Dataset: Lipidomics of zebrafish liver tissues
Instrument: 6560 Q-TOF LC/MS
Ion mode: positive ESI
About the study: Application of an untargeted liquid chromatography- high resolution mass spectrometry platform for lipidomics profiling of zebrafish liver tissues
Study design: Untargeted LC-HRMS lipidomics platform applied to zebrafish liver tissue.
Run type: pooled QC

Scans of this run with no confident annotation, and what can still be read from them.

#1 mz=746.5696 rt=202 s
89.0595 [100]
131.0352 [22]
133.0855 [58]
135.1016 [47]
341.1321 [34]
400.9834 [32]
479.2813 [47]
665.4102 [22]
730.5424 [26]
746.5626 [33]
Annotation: C37H80NO13+; most likely C37H76O13 as [M+NH4]+. No structure assigned.

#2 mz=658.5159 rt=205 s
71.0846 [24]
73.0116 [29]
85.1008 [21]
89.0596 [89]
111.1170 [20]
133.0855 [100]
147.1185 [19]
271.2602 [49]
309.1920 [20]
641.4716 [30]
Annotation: Tentatively C13-Alcohol-10-ethoxylate, CCCCCCCCCCCCCOCCOCCOCCOCCOCCOCCOCCOCCOCCOCCO or a related isomer (C33H68O11, [M+NH4]+). Likely class: Organooxygen compounds.
Annotated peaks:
- 71.0846 = C5H11+
- 85.1008 = C6H13+
- 89.0596 = C4H9O2+
- 111.1170 = C8H15+
- 133.0855 = C6H13O3+
- 309.1920 = C14H29O7+
Structure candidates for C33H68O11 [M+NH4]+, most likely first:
- 70% C13-Alcohol-10-ethoxylate, CCCCCCCCCCCCCOCCOCCOCCOCCOCCOCCOCCOCCOCCOCCO
- 7% CC(C)CCCCCCCCCCOCCOCCOCCOCCOCCOCCOCCOCCOCCOCCO
- 23% not listed

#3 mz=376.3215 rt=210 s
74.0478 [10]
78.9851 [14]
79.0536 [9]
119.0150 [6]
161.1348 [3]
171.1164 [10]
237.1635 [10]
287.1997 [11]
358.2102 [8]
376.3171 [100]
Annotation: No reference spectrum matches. Formula: undetermined. Fragments with one fitting formula: 171.1164 C13H15+, 79.0536 C6H7+.

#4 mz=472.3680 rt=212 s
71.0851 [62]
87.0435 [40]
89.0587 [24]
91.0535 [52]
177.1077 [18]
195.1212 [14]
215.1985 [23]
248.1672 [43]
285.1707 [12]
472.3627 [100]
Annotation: Tentative composition C26H50NO6+. This scan alone may not settle the call.
Annotated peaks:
- 71.0851 = C5H11+
- 87.0435 = C4H7O2+
- 91.0535 = C7H7+
- 195.1212 = C8H19O5+
- 285.1707 = C15H25O5+
- 472.3627 = C26H50NO6+ precursor

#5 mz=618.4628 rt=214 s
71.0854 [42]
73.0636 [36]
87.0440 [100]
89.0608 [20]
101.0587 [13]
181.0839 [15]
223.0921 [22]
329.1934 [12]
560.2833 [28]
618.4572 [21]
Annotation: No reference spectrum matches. Formula: undetermined. Fragments with one fitting formula: 87.0440 C4H7O2+, 71.0854 C5H11+.

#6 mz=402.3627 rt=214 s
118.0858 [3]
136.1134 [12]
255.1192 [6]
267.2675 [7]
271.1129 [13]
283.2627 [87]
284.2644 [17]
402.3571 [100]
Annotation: Tentatively 2-hexadecanoyloxyethyl-bis(2-hydroxyethyl)-methylazanium, CCCCCCCCCCCCCCCC(=O)OCC[N+](C)(CCO)CCO or a related isomer (C23H48NO4, [M]+). This scan alone may not settle the call.
Annotated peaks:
- 267.2675 = C18H35O+
- 283.2627 = C18H35O2+
- 402.3571 = C23H48NO4+ precursor
Structure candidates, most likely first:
- 64% 2-hexadecanoyloxyethyl-bis(2-hydroxyethyl)-methylazanium, CCCCCCCCCCCCCCCC(=O)OCC[N+](C)(CCO)CCO as [M]+
- 3% 2-[2-[2-(methylamino)ethoxy]ethoxy]ethyl hexadecanoate, CCCCCCCCCCCCCCCC(=O)OCCOCCOCCNC as [M+H]+
- 33% not listed

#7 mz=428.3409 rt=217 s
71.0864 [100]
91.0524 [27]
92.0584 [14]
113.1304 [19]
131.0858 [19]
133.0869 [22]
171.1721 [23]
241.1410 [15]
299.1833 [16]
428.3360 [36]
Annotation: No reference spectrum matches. Formula: undetermined. Fragments with one fitting formula: 131.0858 C10H11+, 71.0864 C5H11+.

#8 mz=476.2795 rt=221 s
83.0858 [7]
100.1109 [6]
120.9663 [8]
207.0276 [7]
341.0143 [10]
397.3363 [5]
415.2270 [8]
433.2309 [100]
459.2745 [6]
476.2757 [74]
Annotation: A weak lead: LPE 16:0, C21H44NO7P, [M+Na]+.
Annotated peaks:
- 83.0858 = C6H11+
- 100.1109 = C6H14N+
- 433.2309 = C19H39NaO7P+ (loss of C2H5N)
- 476.2757 = C21H44NNaO7P+ precursor

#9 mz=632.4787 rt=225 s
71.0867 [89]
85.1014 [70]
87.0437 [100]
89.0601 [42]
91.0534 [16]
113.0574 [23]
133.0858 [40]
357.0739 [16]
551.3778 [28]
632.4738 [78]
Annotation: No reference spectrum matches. Formula: undetermined. Fragments with one fitting formula: 91.0534 C7H7+, 89.0601 C4H9O2+, 87.0437 C4H7O2+, 85.1014 C6H13+. Possible markers: 91.0534 (benzyl or tropylium), 89.0601 (polyethylene glycol unit).

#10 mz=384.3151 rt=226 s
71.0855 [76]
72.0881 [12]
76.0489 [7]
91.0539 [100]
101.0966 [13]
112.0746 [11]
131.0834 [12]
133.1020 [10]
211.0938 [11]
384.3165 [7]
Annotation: Tentative composition C22H42NO4+. This scan alone may not settle the call.
Annotated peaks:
- 71.0855 = C5H11+
- 91.0539 = C7H7+
- 101.0966 = C6H13O+
- 112.0746 = C6H10NO+
- 133.1020 = C10H13+
Structure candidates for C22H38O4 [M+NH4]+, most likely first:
- 11% C=C(C)C(=O)OCCCCCCCCCCCCCCOC(=O)C(=C)C
- 3% CCC(C)(C)C(=O)OCC(=O)OC(C)(C1CCCCC1)C1CCCCC1
- 86% not listed

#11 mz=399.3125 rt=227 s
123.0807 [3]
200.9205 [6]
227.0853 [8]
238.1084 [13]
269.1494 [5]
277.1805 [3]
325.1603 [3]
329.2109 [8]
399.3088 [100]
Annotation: Tentative composition C21H44NaO5+. Another ion of the same compound would help confirm this.

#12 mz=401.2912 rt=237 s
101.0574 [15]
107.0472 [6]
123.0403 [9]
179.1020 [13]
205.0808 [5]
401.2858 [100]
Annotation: Tentative composition C20H42NaO6+. Another ion of the same compound would help confirm this.

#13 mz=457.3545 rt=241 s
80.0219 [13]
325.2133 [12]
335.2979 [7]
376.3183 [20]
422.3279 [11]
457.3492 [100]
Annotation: Ion formula C24H50NaO6+; adduct and structure open. Another ion of the same compound would help confirm this.

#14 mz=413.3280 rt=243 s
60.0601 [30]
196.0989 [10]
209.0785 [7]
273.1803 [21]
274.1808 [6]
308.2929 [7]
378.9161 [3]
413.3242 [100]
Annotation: Tentative composition C22H46NaO5+. Another ion of the same compound would help confirm this.

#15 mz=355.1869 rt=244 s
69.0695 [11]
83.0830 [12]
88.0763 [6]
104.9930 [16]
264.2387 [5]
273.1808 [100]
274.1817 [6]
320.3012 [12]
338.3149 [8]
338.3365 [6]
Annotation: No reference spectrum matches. Formula: undetermined. Fragments with one fitting formula: 88.0763 C4H10NO+, 69.0695 C5H9+.

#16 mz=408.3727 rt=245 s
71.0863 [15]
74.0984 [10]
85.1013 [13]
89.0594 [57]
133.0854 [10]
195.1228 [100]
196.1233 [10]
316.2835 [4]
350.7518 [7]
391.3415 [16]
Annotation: Tentatively 2-[2-[2-(2-tetradecoxyethoxy)ethoxy]ethoxy]ethanol, CCCCCCCCCCCCCCOCCOCCOCCOCCO or a related isomer (C22H46O5, [M+NH4]+). This scan alone may not settle the call.
Annotated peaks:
- 71.0863 = C5H11+
- 85.1013 = C6H13+
- 195.1228 = C8H19O5+
- 391.3415 = C22H47O5+ (loss of NH3)
Structure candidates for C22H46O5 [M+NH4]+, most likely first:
- 57% 2-[2-[2-(2-tetradecoxyethoxy)ethoxy]ethoxy]ethanol, CCCCCCCCCCCCCCOCCOCCOCCOCCO
- 43% not listed

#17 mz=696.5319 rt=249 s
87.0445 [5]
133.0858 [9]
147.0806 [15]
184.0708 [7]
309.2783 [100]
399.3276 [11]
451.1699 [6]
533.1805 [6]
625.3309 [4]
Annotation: Tentatively CCCCCCCCC=CCCCCCCCC(=O)OCCOCCOCCOCCOCCOCCOCCOCCOCCO or a related isomer (C36H70O11, [M+NH4]+). Likely class: Fatty Acyls.
Annotated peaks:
- 87.0445 = C4H7O2+
- 133.0858 = C6H13O3+
- 147.0806 = C10H11O+
- 309.2783 = C20H37O2+
Structure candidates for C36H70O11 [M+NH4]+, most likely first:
- 55% CCCCCCCCC=CCCCCCCCC(=O)OCCOCCOCCOCCOCCOCCOCCOCCOCCO
- 45% not listed

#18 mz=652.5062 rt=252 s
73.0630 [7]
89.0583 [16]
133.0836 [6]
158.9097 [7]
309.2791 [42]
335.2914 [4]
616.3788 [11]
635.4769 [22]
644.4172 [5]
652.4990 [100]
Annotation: Ion formula C34H70NO10+; adduct and structure open. This scan alone may not settle the call.

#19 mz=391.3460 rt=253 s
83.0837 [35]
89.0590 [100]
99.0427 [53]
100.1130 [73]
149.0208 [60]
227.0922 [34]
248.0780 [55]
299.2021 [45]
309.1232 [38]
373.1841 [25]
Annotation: Tentative composition C22H47O5+. This scan alone may not settle the call.

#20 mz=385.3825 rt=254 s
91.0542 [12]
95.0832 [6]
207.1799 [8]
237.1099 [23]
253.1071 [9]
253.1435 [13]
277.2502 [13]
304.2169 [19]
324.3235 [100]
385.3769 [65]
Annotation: Tentative composition C23H49N2O2+. This scan alone may not settle the call.
Annotated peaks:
- 91.0542 = C7H7+
- 324.3235 = C21H42NO+ (loss of C2H7NO)
- 385.3769 = C23H49N2O2+ precursor
Structure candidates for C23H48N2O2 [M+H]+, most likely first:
- 17% CC(C)CCCCCCCCCCCCCCC(=O)NCCC[N+](C)(C)[O-]
- 5% N,N-dimethyl-3-(octadecanoylamino)propan-1-amine oxide, CCCCCCCCCCCCCCCCCC(=O)NCCC[N+](C)(C)[O-]
- 3% N-[3-(2-hydroxyethylamino)propyl]octadecanamide, CCCCCCCCCCCCCCCCCC(=O)NCCCNCCO
- 3% N-[2-(2-hydroxyethylamino)ethyl]nonadecanamide, CCCCCCCCCCCCCCCCCCC(=O)NCCNCCO
- 72% not listed

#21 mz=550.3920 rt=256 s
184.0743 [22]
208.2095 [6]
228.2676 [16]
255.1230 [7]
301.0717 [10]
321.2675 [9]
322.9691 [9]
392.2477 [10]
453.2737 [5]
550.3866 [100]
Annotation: C28H57NO7P+; most likely C28H56NO7P as [M+H]+. No structure assigned.

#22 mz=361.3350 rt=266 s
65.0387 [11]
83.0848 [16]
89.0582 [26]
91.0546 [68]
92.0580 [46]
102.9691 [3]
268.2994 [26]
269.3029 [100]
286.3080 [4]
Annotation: Tentative composition C21H45O4+. This scan alone may not settle the call.

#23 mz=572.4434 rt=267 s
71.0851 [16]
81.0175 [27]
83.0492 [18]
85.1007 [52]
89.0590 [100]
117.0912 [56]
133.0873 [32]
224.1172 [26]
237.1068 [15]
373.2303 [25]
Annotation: Tentatively CCCCCCCCCCOCCOCCOCCOCCOCCOCCOCCOCCOCCO or a related isomer (C28H58O10, [M+NH4]+).
Annotated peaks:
- 71.0851 = C5H11+
- 81.0175 = CH5O4+
- 83.0492 = C5H7O+
- 85.1007 = C6H13+
- 89.0590 = C4H9O2+
- 117.0912 = C6H13O2+
Structure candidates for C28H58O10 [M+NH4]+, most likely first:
- 51% CCCCCCCCCCOCCOCCOCCOCCOCCOCCOCCOCCOCCO
- 49% not listed

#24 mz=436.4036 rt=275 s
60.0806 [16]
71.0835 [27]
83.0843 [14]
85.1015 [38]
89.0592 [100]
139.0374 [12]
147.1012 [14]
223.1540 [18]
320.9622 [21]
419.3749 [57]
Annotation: C24H54NO5+; most likely C24H50O5 as [M+NH4]+. No structure assigned.
Annotated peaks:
- 83.0843 = C6H11+
- 85.1015 = C6H13+
- 147.1012 = C7H15O3+
- 223.1540 = C10H23O5+
- 419.3749 = C24H51O5+ (loss of NH3)
Structure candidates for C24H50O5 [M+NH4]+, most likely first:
- 46% 2-[2-[2-(2-hexadecoxyethoxy)ethoxy]ethoxy]ethanol, CCCCCCCCCCCCCCCCOCCOCCOCCOCCO
- 54% not listed

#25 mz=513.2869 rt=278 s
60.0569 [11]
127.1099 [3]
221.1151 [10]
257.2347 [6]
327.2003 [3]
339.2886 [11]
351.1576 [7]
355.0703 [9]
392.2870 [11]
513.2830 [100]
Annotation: C28H42NaO7+; most likely C28H42O7 as [M+Na]+. No structure assigned. Another ion of the same compound would help confirm this.
Annotated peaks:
- 221.1151 = C11H18NaO3+
- 351.1576 = C20H24NaO4+
- 513.2830 = C28H42NaO7+ precursor

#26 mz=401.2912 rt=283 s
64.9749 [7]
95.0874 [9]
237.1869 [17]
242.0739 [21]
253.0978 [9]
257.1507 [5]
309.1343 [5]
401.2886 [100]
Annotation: Tentative composition C20H42NaO6+. Another ion of the same compound would help confirm this.

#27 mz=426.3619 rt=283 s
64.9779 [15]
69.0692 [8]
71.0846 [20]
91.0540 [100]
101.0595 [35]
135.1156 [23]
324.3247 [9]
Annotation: Tentative composition C25H48NO4+.
Annotated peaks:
- 69.0692 = C5H9+
- 71.0846 = C5H11+
- 91.0540 = C7H7+
- 101.0595 = C5H9O2+
- 324.3247 = C21H42NO+

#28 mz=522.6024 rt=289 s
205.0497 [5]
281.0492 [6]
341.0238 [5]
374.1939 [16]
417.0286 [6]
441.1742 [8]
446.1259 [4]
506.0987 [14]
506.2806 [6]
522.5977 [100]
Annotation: Tentative composition C36H76N+.

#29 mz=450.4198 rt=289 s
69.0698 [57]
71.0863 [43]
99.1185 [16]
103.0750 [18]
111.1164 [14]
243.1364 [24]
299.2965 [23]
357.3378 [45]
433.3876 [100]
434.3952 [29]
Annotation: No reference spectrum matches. Formula: undetermined. Losses from the precursor: NH3 to 433.3876. Fragments with one fitting formula: 111.1164 C8H15+, 71.0863 C5H11+, 69.0698 C5H9+.

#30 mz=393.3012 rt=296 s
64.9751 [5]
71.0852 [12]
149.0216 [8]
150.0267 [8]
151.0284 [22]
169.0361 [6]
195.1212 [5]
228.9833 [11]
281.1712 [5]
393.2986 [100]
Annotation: Tentative composition C22H42NaO4+.

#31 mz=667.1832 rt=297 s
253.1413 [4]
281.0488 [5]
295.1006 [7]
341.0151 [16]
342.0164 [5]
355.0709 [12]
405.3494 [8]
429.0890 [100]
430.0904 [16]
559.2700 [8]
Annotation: Reads as siloxane background ion.

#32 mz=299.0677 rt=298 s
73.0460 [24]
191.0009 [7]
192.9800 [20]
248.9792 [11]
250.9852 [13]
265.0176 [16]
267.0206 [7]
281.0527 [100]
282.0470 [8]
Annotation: Reads as siloxane background ion. This scan alone may not settle the call.

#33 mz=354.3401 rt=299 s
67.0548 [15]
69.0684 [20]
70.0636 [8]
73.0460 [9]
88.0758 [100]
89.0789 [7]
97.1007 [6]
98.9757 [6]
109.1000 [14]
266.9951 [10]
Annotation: C22H44NO2+; most likely C22H43NO2 as [M+H]+. No structure assigned.
Annotated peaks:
- 67.0548 = C5H7+
- 88.0758 = C4H10NO+
- 97.1007 = C7H13+
- 109.1000 = C8H13+

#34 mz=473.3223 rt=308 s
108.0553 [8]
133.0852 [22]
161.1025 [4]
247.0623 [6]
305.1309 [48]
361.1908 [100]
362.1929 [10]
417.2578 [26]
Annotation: C29H46O3P+; most likely C29H45O3P as [M+H]+. No structure assigned. Likely class: Benzene and substituted derivatives.
Annotated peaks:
- 305.1309 = C17H22O3P+
- 361.1908 = C21H30O3P+
Structure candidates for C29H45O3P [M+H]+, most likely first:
- 25% CC(C)(C)c1ccc(OP(C)(=O)Oc2ccc(C(C)(C)C)cc2C(C)(C)C)c(C(C)(C)C)c1
- 14% bis(2,4-ditert-butylphenyl) methyl phosphite, COP(Oc1ccc(C(C)(C)C)cc1C(C)(C)C)Oc1ccc(C(C)(C)C)cc1C(C)(C)C
- 11% Cc1cc(C(C)(C)C)c(OP(O)Oc2ccc(C(C)(C)C)cc2C(C)(C)C)c(C(C)(C)C)c1
- 50% not listed
